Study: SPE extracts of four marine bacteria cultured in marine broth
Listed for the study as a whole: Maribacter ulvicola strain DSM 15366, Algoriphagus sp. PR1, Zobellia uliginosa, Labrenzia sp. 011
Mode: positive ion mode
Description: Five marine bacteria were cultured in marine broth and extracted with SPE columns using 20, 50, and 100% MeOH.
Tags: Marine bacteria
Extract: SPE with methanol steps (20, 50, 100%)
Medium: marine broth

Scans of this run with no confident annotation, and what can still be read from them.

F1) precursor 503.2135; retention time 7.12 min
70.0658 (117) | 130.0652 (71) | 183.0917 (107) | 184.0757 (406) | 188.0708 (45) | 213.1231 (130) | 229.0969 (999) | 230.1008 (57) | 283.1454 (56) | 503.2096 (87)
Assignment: Small ions: 130.0652 C9H8N+, 70.0658 C4H8N+. No formula scored well. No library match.

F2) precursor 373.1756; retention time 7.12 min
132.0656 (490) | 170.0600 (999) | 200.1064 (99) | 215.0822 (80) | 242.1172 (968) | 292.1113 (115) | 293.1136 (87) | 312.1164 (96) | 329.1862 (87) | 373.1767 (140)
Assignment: Likely formula C20H24N2O5 ([M+H]+, ion C20H25N2O5+). Confidence 0.79.
Peaks: 373.1767: C20H25N2O5+ precursor; 329.1862: C19H25N2O3+ (loss of CO2); 293.1136: C14H17N2O5+ (loss of C6H8); 242.1172: C15H16NO2+ (loss of C5H9NO3); 215.0822: C12H11N2O2+ (loss of C8H14O3); 200.1064: C13H14NO+ (loss of C7H11NO4); 170.0600: C11H8NO+; 132.0656: C5H10NO3+

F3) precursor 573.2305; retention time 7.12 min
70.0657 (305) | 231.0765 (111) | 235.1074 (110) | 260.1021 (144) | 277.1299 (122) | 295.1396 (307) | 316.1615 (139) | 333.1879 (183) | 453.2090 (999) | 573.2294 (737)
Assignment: Small ions: 70.0657 C4H8N+. Often a marker: 70.0657 (proline immonium); isomers are possible. No formula scored well. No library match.

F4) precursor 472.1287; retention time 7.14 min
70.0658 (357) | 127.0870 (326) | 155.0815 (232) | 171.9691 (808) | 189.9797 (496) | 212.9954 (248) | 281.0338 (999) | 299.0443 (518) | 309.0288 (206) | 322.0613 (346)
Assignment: Small ions: 127.0870 C6H11N2O+, 70.0658 C4H8N+. Often a marker: 70.0658 (proline immonium); isomers are possible. No formula scored well. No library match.

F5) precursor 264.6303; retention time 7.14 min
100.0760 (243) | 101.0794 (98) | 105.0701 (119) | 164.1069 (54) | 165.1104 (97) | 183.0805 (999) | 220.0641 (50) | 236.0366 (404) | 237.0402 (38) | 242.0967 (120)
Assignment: No formula scored well. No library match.

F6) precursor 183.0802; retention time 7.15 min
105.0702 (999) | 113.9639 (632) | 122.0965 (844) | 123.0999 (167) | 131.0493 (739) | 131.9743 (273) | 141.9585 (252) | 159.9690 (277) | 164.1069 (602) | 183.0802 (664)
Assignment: Tentative composition C13H11O+. Much of the strong signal is not assigned to this ion.

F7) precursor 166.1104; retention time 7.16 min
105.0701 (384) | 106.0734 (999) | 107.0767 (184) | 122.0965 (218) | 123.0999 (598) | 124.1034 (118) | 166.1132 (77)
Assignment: Small ions: 122.0965 C8H12N+, 105.0701 C8H9+. No formula scored well. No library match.

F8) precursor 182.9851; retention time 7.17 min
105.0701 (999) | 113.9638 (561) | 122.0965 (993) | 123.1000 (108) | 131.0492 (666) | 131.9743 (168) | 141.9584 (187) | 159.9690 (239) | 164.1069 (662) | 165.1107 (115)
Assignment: Reads as inorganic or metal-containing ion. This scan alone may not settle the call. Confidence 0.78.

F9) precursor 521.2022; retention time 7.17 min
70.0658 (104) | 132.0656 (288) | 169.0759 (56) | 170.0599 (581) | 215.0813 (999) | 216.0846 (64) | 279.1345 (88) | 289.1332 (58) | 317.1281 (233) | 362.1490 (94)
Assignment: Small ions: 132.0656 C5H10NO3+, 70.0658 C4H8N+. No formula scored well. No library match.

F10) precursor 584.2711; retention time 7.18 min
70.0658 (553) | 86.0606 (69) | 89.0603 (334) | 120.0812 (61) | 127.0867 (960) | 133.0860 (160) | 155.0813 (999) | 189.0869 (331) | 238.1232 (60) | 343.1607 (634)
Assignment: Tentative composition C29H38N5O8+. Confidence 0.73.
Peaks: 343.1607: C14H23N4O6+; 238.1232: C16H16NO+; 189.0869: C7H13N2O4+; 155.0813: C7H11N2O2+; 127.0867: C6H11N2O+; 120.0812: C8H10N+; 86.0606: C4H8NO+; 70.0658: C4H8N+
Structure candidates for C29H37N5O8 [M+H]+, most likely first: 0.10 CC(O)C(NC(=O)C(Cc1ccc(O)cc1)NC(=O)C1CCCN1C(=O)CN)C(=O)NC(Cc1ccccc1)C(=O)O (in silico); 0.90 something else

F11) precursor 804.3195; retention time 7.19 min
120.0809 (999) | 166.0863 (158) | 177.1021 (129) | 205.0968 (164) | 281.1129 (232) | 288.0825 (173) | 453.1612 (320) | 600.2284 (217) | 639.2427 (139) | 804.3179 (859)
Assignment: Tentatively NC(Cc1ccccc1)C(=O)NCC(=O)NC(Cc1ccccc1)C(=O)NC(CC(=O)O)C(=O)NCC(=O)NC(CC(=O)O)C(=O)NC(Cc1ccccc1)C(=O)O or a related isomer (C39H45N7O12, [M+H]+). Confidence 0.51.
Peaks: 804.3179: C39H46N7O12+ precursor; 453.1612: C19H25N4O9+; 205.0968: C11H13N2O2+; 177.1021: C10H13N2O+; 166.0863: C9H12NO2+; 120.0809: C8H10N+
Structure candidates for C39H45N7O12 [M+H]+, most likely first: 0.31 NC(Cc1ccccc1)C(=O)NCC(=O)NC(Cc1ccccc1)C(=O)NC(CC(=O)O)C(=O)NCC(=O)NC(CC(=O)O)C(=O)NC(Cc1ccccc1)C(=O)O; 0.69 something else

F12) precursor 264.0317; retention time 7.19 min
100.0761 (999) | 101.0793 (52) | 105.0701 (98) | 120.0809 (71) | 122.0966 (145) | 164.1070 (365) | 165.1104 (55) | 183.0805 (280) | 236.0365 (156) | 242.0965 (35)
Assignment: Neutral losses: CO to 236.0365. Small ions: 105.0701 C8H9+. No formula scored well. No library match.

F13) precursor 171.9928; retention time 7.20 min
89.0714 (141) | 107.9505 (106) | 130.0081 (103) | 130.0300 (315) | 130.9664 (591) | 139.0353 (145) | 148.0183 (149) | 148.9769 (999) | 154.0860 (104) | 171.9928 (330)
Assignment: No formula scored well. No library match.

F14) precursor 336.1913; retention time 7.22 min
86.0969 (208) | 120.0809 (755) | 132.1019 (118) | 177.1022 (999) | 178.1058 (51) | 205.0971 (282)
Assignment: Likely formula C17H25N3O4 ([M+H]+, ion C17H26N3O4+). Confidence 1.00.
Peaks: 205.0971: C11H13N2O2+ (loss of C6H13NO2); 177.1022: C10H13N2O+ (loss of C7H13NO3); 132.1019: C6H14NO2+; 120.0809: C8H10N+; 86.0969: C5H12N+
Structure candidates for C17H25N3O4 [M+H]+, most likely first: 0.20 Gly-Phe-Leu, CC(C)CC(NC(=O)C(Cc1ccccc1)NC(=O)CN)C(=O)O; 0.06 Gly-Phe-Ile, CCC(C)C(NC(=O)C(Cc1ccccc1)NC(=O)CN)C(=O)O; 0.03 Phe-Gly-Leu, CC(C)CC(NC(=O)CNC(=O)C(N)Cc1ccccc1)C(=O)O; 0.71 something else

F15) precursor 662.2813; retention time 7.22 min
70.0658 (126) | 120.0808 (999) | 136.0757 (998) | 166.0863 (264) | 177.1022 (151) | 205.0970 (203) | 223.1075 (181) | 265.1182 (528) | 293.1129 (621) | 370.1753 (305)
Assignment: Likely formula C34H39N5O9 ([M+H]+, ion C34H40N5O9+). Confidence 0.73.
Peaks: 370.1753: C20H24N3O4+; 293.1129: C14H17N2O5+; 265.1182: C13H17N2O4+; 223.1075: C11H15N2O3+; 205.0970: C11H13N2O2+; 177.1022: C10H13N2O+; 166.0863: C9H12NO2+; 136.0757: C8H10NO+; 120.0808: C8H10N+; 70.0658: C4H8N+

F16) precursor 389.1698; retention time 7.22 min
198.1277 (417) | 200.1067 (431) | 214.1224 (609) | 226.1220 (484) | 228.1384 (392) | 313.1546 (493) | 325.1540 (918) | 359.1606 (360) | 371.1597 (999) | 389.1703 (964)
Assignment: Likely formula C20H24N2O6 ([M+H]+, ion C20H25N2O6+). Confidence 0.80.
Peaks: 389.1703: C20H25N2O6+ precursor; 371.1597: C20H23N2O5+ (loss of H2O); 359.1606: C19H23N2O5+ (loss of CH2O); 325.1540: C19H21N2O3+ (loss of CH2O2 + H2O); 313.1546: C18H21N2O3+ (loss of C2H4O3); 228.1384: C15H18NO+ (loss of C5H7NO5); 226.1220: C15H16NO+ (loss of C5H9NO5); 214.1224: C14H16NO+ (loss of C6H9NO5); 200.1067: C13H14NO+ (loss of C7H11NO5); 198.1277: C14H16N+ (loss of C6H9NO6)

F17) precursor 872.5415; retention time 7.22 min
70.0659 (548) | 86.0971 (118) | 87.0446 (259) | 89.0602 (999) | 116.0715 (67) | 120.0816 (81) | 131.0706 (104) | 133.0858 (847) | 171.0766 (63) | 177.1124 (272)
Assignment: Tentative composition C38H82NO20+. Confidence 0.86.
Peaks: 177.1124: C8H17O4+; 133.0858: C6H13O3+; 131.0706: C6H11O3+; 89.0602: C4H9O2+; 87.0446: C4H7O2+

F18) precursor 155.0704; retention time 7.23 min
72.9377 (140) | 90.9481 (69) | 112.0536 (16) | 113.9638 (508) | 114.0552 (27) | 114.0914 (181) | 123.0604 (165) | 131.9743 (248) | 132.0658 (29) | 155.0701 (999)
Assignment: The ion is C8H11O3+. Much of the strong signal is not assigned to this ion.

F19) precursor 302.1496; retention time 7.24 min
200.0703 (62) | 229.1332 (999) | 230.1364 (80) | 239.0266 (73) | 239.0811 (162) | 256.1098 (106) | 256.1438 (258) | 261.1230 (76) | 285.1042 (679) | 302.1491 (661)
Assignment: Likely formula C16H19N3O3 ([M+H]+, ion C16H20N3O3+). Confidence 0.83.
Peaks: 302.1491: C16H20N3O3+ precursor; 261.1230: C14H17N2O3+ (loss of C2H3N); 256.1438: C15H18N3O+ (loss of CH2O2); 239.0811: C14H11N2O2+ (loss of C2H9NO); 229.1332: C14H17N2O+ (loss of C2H3NO2); 200.0703: C12H10NO2+ (loss of C4H10N2O)

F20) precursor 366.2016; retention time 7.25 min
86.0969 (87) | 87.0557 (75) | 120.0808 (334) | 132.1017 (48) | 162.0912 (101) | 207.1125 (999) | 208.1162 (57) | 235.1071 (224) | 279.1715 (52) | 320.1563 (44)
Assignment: Likely formula C18H27N3O5 ([M+H]+, ion C18H28N3O5+). Confidence 1.00.
Peaks: 279.1715: C15H23N2O3+ (loss of C3H5NO2); 235.1071: C12H15N2O3+ (loss of C6H13NO2); 207.1125: C11H15N2O2+ (loss of C7H13NO3); 162.0912: C10H12NO+; 132.1017: C6H14NO2+; 120.0808: C8H10N+; 87.0557: C3H7N2O+; 86.0969: C5H12N+
Structure candidates for C18H27N3O5 [M+H]+, most likely first: 0.20 Ser-Phe-Leu, CC(C)CC(NC(=O)C(Cc1ccccc1)NC(=O)C(N)CO)C(=O)O; 0.14 Ser-Phe-Ile, CCC(C)C(NC(=O)C(Cc1ccccc1)NC(=O)C(N)CO)C(=O)O; 0.66 something else

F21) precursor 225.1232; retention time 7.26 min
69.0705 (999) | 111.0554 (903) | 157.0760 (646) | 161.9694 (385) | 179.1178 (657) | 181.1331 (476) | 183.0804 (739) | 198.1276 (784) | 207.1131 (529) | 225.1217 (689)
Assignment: Neutral losses: H2O to 207.1131, CO2 to 181.1331, CH2O2 to 179.1178. Small ions: 111.0554 C5H7N2O+, 69.0705 C5H9+. No formula scored well. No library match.

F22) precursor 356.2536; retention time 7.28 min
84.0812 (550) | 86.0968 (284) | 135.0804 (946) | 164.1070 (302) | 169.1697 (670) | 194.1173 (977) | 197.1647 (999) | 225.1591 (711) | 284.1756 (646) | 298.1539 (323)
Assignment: Tentative composition C18H34N3O4+. Confidence 0.58.
Peaks: 225.1591: C12H21N2O2+ (loss of C6H13NO2); 197.1647: C11H21N2O+ (loss of C7H13NO3); 194.1173: C11H16NO2+ (loss of C7H18N2O2); 169.1697: C10H21N2+ (loss of C8H13NO4); 164.1070: C10H14NO+ (loss of C8H20N2O3); 135.0804: C9H11O+; 86.0968: C5H12N+; 84.0812: C5H10N+

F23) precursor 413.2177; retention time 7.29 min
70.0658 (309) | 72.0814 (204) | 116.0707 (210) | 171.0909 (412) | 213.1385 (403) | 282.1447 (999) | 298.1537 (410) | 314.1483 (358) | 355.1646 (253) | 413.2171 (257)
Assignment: Small ions: 171.0909 C11H11N2+, 116.0707 C5H10NO2+, 72.0814 C4H10N+, 70.0658 C4H8N+. Often a marker: 70.0658 (proline immonium); isomers are possible. Formula candidates: C22H29N4O4+ (83% of fragment height). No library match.

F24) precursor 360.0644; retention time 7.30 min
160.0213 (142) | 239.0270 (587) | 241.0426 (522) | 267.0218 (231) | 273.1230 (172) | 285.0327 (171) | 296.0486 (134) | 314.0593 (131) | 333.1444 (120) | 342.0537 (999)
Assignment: Likely Indolokine A8, O=C(O)CNC(=O)C1=NC(C(=O)O)=C(c2c[nH]c3ccccc23)SC1 (C16H13N3O5S, [M+H]+). Confidence 0.72.
Peaks: 342.0537: C16H12N3O4S+ (loss of H2O); 314.0593: C15H12N3O3S+ (loss of CH2O2); 296.0486: C15H10N3O2S+ (loss of CH2O2 + H2O); 285.0327: C14H9N2O3S+ from *C(=O)C1=NC(C(=O)O)=C(c2c[nH]c3ccccc23)SC1; 241.0426: C13H9N2OS+ (loss of C3H5NO4); 239.0270: C13H7N2OS+ (loss of C3H7NO4); 160.0213: C9H6NS+
Structure candidates for C16H13N3O5S [M+H]+, most likely first: 0.72 Indolokine A8, O=C(O)CNC(=O)C1=NC(C(=O)O)=C(c2c[nH]c3ccccc23)SC1; 0.28 something else

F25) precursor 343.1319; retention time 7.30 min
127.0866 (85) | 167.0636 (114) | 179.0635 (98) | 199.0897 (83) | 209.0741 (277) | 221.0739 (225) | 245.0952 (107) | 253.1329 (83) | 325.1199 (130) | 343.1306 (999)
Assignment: Neutral losses: H2O to 325.1199. Formula candidates: C15H23N2O5S+ (91% of fragment height). If right, neutral C15H22N2O5S, [M+H]+. Assuming C15H23N2O5S+: assigned ions: 325.1199 C15H21N2O4S+, 245.0952 C10H17N2O3S+, 221.0739 C11H13N2OS+, 209.0741 C10H13N2OS+, 199.0897 C9H15N2OS+, 179.0635 C9H11N2S+, 167.0636 C8H11N2S+, 127.0866 C6H11N2O+. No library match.

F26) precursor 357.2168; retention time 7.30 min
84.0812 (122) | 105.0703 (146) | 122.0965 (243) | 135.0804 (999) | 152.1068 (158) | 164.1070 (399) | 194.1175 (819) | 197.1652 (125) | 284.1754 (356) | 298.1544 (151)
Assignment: Formula candidates: C21H29N2O3+ (90% of fragment height). If right, neutral C21H28N2O3, [M+H]+. Assuming C21H29N2O3+: assigned ions: 197.1652 C11H21N2O+, 194.1175 C11H16NO2+, 164.1070 C10H14NO+, 152.1068 C9H14NO+, 135.0804 C9H11O+, 122.0965 C8H12N+, 105.0703 C8H9+, 84.0812 C5H10N+. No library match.

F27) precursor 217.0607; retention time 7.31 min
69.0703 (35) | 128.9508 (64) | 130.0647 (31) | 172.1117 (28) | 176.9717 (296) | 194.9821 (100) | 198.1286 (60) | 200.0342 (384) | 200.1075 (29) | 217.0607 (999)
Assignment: Likely formula C11H8N2O3 ([M+H]+, ion C11H9N2O3+).

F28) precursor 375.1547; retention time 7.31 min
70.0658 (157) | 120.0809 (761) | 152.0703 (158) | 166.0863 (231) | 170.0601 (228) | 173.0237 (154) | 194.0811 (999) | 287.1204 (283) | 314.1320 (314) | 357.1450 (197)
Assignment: Likely formula C19H22N2O6 ([M+H]+, ion C19H23N2O6+). Confidence 0.73.
Peaks: 357.1450: C19H21N2O5+ (loss of H2O); 194.0811: C10H12NO3+ (loss of C9H11NO3); 170.0601: C11H8NO+; 166.0863: C9H12NO2+; 152.0703: C8H10NO2+; 120.0809: C8H10N+; 70.0658: C4H8N+

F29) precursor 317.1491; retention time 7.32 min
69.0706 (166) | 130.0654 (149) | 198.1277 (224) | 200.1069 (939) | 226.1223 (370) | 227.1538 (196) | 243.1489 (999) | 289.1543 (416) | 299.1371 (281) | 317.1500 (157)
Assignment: [M+H]+ of C17H20N2O4; best candidate, uncertain: CCC(C)C(=O)C(=O)NC(Cc1c[nH]c2ccccc12)C(=O)O. Confidence 0.63.
Peaks: 317.1500: C17H21N2O4+ precursor; 289.1543: C16H21N2O3+ (loss of CO); 243.1489: C15H19N2O+ (loss of C2H2O3); 227.1538: C15H19N2+ (loss of C2H2O4); 226.1223: C15H16NO+ (loss of C2H5NO3); 200.1069: C13H14NO+ (loss of C4H7NO3); 198.1277: C14H16N+ (loss of C3H5NO4); 130.0654: C9H8N+ (loss of C8H13NO4); 69.0706: C5H9+
Structure candidates for C17H20N2O4 [M+H]+, most likely first: 0.63 CCC(C)C(=O)C(=O)NC(Cc1c[nH]c2ccccc12)C(=O)O; 0.37 something else

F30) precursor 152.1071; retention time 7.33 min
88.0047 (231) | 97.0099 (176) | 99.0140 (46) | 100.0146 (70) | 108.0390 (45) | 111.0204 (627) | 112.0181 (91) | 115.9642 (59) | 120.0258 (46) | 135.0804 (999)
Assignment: The ion is C9H14NO+. Much of the strong signal is not assigned to this ion.

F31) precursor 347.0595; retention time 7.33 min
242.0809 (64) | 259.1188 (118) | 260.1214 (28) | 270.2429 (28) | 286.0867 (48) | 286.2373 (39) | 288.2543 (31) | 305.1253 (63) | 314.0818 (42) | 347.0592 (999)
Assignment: No formula scored well. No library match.

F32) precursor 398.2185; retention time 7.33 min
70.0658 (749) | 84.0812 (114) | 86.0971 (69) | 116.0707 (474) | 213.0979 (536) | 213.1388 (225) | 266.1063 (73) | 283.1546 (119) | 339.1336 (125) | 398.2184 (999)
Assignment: Small ions: 116.0707 C5H10NO2+, 86.0971 C5H12N+, 84.0812 C5H10N+, 70.0658 C4H8N+. Often a marker: 84.0812 (lysine or pipecolate immonium), 70.0658 (proline immonium); isomers are possible. No formula scored well. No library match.

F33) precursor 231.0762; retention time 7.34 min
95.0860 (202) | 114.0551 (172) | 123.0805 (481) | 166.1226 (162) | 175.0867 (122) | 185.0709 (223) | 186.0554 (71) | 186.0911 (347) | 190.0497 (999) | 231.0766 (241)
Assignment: The ion is C12H11N2O3+.

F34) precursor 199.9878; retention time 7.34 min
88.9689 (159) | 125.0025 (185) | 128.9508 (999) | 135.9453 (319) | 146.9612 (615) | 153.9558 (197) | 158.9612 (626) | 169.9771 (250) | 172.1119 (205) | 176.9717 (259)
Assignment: Reads as inorganic or metal-containing ion. Confidence 0.80.
